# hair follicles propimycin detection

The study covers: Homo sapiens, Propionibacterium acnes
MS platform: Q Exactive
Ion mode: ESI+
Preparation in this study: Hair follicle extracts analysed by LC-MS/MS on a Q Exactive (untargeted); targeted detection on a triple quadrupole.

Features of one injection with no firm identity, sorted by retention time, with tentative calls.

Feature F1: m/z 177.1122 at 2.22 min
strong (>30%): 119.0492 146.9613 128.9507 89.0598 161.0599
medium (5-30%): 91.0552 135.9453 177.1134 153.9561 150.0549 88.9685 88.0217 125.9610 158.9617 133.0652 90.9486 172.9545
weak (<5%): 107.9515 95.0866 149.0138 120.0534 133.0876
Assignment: Peaks explained: 91.0552 C7H7+, 89.0598 C4H9O2+. C8H17O4+; most likely C8H16O4 as [M+H]+. No structure assigned. Much of the strong signal is not assigned to this ion.

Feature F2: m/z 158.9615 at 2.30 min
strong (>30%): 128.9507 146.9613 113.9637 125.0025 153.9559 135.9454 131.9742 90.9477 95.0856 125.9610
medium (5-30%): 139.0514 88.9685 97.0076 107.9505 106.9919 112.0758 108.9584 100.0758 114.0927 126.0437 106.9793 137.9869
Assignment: Likely inorganic or metal-containing ion. Estimated probability 0.80.

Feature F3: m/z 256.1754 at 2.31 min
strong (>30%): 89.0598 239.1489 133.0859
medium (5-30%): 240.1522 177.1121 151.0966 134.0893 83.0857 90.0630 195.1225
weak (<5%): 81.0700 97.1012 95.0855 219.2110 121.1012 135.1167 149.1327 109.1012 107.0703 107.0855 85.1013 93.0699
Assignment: Losses from the precursor: NH3 to 239.1489. Peaks explained: 239.1489 C10H23O6+, 177.1121 C8H17O4+, 133.0859 C6H13O3+, 89.0598 C4H9O2+. [M+NH4]+ of C10H22O6, probably pentaethylene glycol, OCCOCCOCCOCCOCCO. Estimated probability 0.78.
Structure candidates for C10H22O6 [M+NH4]+, most likely first: pentaethylene glycol, OCCOCCOCCOCCOCCO: 0.78; none of these: 0.22

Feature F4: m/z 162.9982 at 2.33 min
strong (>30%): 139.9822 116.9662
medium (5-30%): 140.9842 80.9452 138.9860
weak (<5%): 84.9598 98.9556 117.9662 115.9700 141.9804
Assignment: Likely inorganic or metal-containing ion. Estimated probability 0.80.

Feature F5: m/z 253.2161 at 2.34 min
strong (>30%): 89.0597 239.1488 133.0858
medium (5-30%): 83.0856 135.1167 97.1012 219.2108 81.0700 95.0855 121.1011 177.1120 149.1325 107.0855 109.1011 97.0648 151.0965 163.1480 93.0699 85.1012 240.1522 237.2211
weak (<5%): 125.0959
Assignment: Composition C16H29O2+; not identified further. This scan alone may not settle the call. Estimated probability 0.93.

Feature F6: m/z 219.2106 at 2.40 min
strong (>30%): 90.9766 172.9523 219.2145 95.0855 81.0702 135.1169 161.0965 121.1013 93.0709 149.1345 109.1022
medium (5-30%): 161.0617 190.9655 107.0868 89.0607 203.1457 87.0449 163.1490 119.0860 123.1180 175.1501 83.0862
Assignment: Losses from the precursor: C4H8 to 163.1490. Composition C16H27+; not identified further. This ion alone may not settle the call.

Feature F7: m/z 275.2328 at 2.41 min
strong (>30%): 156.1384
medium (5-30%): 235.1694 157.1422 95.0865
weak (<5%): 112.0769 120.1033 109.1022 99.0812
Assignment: Main product ions: 156.1384 C9H18NO+, 95.0865 C7H11+. C14H31N2O3+; most likely C14H31N2O3 as [M]+. No structure assigned. Estimated probability 0.74.
Structure candidates for C14H31N2O3 [M]+, most likely first: CCCCCC(=O)NCCC[N+](C)(C)CC(O)CO (in silico): 0.21; none of these: 0.79

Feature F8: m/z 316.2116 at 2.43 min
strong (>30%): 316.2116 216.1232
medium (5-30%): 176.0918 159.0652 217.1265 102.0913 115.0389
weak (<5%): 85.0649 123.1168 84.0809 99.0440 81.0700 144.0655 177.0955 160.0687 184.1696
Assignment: Fragment formulas: 216.1232 C10H18NO4+, 176.0918 C7H14NO4+, 159.0652 C7H11O4+, 102.0913 C5H12NO+. Tentatively COC(=O)CCC(=O)OCCN1C(C)(C)CC(O)CC1(C)C (C16H29NO5, [M+H]+). Estimated probability 0.66.
Structure candidates for C16H29NO5 [M+H]+, most likely first: COC(=O)CCC(=O)OCCN1C(C)(C)CC(O)CC1(C)C: 0.66; C=C(CC(=O)OC)OOCCN1C(C)(C)CC(O)CC1(C)C: 0.06; COC(=O)CCC(=O)OCCN1C(C)(C)CCC(O)C1(C)C: 0.03; none of these: 0.25

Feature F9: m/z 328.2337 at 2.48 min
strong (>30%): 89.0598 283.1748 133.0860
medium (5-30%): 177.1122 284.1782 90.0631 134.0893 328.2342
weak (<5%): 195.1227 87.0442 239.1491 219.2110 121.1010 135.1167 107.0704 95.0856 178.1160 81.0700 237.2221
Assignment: Losses from the precursor: C2H7N to 283.1748. Assigned ions: 283.1748 C12H27O7+, 133.0860 C6H13O3+, 89.0598 C4H9O2+. Tentatively CCOCCOCCOCCOCCOCCOCCO (C14H30O7, [M+NH4]+). Likely class: Organooxygen compounds. Estimated probability 0.61.
Structure candidates for C14H30O7 [M+NH4]+, most likely first: CCOCCOCCOCCOCCOCCOCCO: 0.61; none of these: 0.39

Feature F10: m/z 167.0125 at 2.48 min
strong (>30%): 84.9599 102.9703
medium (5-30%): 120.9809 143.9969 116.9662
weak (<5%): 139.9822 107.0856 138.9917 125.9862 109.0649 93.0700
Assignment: Likely inorganic or metal-containing ion. Estimated probability 0.80.

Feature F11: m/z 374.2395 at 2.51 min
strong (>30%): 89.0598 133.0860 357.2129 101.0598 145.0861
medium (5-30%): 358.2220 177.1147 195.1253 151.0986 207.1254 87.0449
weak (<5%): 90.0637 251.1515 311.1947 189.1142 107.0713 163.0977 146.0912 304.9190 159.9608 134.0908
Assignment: Losses from the precursor: NH3 to 357.2129. Main product ions: 133.0860 C6H13O3+, 89.0598 C4H9O2+. Tentatively 1,3-bis[2-[2-(2-hydroxyethoxy)ethoxy]ethoxy]propan-2-ol, OCCOCCOCCOCC(O)COCCOCCOCCO or a related isomer (C15H32O9, [M+NH4]+). Likely class: Glycerolipids. Estimated probability 0.50.
Structure candidates for C15H32O9 [M+NH4]+, most likely first: 1,3-bis[2-[2-(2-hydroxyethoxy)ethoxy]ethoxy]propan-2-ol, OCCOCCOCCOCC(O)COCCOCCOCCO: 0.32; OCCOCCOCC(COCCOCCO)OCCOCCO: 0.07; OCCOCCOCCOCCOCCOCCOCC(O)CO: 0.04; none of these: 0.57

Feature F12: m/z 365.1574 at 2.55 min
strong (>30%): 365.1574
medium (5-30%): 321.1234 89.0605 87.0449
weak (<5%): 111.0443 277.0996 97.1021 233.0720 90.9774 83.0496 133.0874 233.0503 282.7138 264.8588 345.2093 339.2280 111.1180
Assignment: Composition C14H30KO8+; not identified further. This ion alone may not settle the call.

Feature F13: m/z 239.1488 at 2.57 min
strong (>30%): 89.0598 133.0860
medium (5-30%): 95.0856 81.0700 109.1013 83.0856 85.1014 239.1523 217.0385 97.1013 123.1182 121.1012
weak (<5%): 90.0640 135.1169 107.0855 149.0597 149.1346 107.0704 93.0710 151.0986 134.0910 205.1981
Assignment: Assigned ions: 133.0860 C6H13O3+, 109.1013 C8H13+, 95.0856 C7H11+, 89.0598 C4H9O2+, 83.0856 C6H11+, 81.0700 C6H9+. [M+H]+ of C10H22O6, probably pentaethylene glycol, OCCOCCOCCOCCOCCO. Estimated probability 0.73.
Structure candidates for C10H22O6 [M+H]+, most likely first: pentaethylene glycol, OCCOCCOCCOCCOCCO: 0.73; none of these: 0.27

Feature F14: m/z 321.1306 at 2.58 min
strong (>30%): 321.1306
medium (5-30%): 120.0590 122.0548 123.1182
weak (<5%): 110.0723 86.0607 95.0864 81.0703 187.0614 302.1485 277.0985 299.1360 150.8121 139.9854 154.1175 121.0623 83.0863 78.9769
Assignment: Composition C12H26KO7+; not identified further. This ion alone may not settle the call.

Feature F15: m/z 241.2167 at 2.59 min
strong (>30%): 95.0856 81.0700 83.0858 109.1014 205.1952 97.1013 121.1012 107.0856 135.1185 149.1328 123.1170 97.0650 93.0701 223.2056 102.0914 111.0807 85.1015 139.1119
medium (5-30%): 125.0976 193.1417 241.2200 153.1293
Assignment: Losses from the precursor: H2O to 223.2056, 2 H2O to 205.1952. Fragments: 205.1952 C15H25+, 109.1014 C8H13+, 97.1013 C7H13+, 95.0856 C7H11+, 83.0858 C6H11+, 81.0700 C6H9+. C15H29O2+; most likely C15H28O2 as [M+H]+. No structure assigned. Estimated probability 0.85.

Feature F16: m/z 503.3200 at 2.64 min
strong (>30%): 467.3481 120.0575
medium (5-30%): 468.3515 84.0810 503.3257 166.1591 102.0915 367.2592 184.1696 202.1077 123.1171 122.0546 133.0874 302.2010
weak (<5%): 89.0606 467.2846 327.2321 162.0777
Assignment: Small ions: 166.1591 C11H20N+, 84.0810 C5H10N+.

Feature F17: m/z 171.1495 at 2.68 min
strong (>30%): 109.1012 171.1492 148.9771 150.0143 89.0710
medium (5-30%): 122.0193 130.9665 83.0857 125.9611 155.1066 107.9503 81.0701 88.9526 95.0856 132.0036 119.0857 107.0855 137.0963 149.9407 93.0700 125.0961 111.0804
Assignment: Fragments: 109.1012 C8H13+, 89.0710 C3H9N2O+, 83.0857 C6H11+. Ion formula probably C9H19N2O+.

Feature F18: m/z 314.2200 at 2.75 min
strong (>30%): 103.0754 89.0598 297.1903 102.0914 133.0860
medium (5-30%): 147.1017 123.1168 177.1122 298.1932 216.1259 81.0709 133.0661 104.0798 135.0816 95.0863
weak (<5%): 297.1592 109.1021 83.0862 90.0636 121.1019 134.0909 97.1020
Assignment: Peaks explained: 297.1903 C13H29O7+, 133.0860 C6H13O3+, 103.0754 C5H11O2+, 89.0598 C4H9O2+. Ion formula probably C13H32NO7+. Estimated probability 0.73.

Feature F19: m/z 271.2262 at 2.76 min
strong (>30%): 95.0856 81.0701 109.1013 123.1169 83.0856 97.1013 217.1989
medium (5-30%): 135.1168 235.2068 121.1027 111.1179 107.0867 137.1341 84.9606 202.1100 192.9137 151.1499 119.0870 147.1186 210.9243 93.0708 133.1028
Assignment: Assigned ions: 109.1013 C8H13+, 95.0856 C7H11+, 81.0701 C6H9+. C16H31O3+; most likely C16H30O3 as [M+H]+. No structure assigned. Estimated probability 0.90.

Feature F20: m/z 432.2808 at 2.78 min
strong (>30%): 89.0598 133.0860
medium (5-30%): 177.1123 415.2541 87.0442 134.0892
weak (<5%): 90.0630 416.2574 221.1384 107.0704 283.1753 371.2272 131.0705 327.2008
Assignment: Losses from the precursor: NH3 to 415.2541. Peaks explained: 133.0860 C6H13O3+, 89.0598 C4H9O2+. [M+NH4]+ of C18H38O10, probably Nonaethylene glycol, OCCOCCOCCOCCOCCOCCOCCOCCOCCO. Likely class: Organooxygen compounds. Estimated probability 0.88.
Structure candidates for C18H38O10 [M+NH4]+, most likely first: Nonaethylene glycol, OCCOCCOCCOCCOCCOCCOCCOCCOCCO: 0.88; none of these: 0.12

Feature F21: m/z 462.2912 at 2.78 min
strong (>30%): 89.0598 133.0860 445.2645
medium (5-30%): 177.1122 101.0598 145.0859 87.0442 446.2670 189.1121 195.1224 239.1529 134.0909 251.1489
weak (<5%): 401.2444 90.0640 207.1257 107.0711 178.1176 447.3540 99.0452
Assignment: Losses from the precursor: NH3 to 445.2645. Peaks explained: 445.2645 C19H41O11+, 177.1122 C8H17O4+, 145.0859 C7H13O3+, 133.0860 C6H13O3+, 101.0598 C5H9O2+, 89.0598 C4H9O2+. Tentatively OCCOCCOCCOCCOCCOCCOCCOCCOCCOCO or a related isomer (C19H40O11, [M+NH4]+). Estimated probability 0.50.
Structure candidates for C19H40O11 [M+NH4]+, most likely first: OCCOCCOCCOCCOCCOCCOCCOCCOCC(O)CO (in silico): 0.08; OCCOCCOCCOCCOCCOCCOCCOCCOCCOCO: 0.03; none of these: 0.89

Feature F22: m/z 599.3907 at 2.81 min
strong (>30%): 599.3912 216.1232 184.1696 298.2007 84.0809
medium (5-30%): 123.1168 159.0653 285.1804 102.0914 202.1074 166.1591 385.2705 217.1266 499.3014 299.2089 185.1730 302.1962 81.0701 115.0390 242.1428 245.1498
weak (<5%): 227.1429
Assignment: Main product ions: 298.2007 C16H28NO4+, 285.1804 C14H25N2O4+, 216.1232 C10H18NO4+, 184.1696 C11H22NO+, 159.0653 C7H11O4+, 84.0809 C5H10N+. Ion formula probably C31H55N2O9+. Estimated probability 0.67.
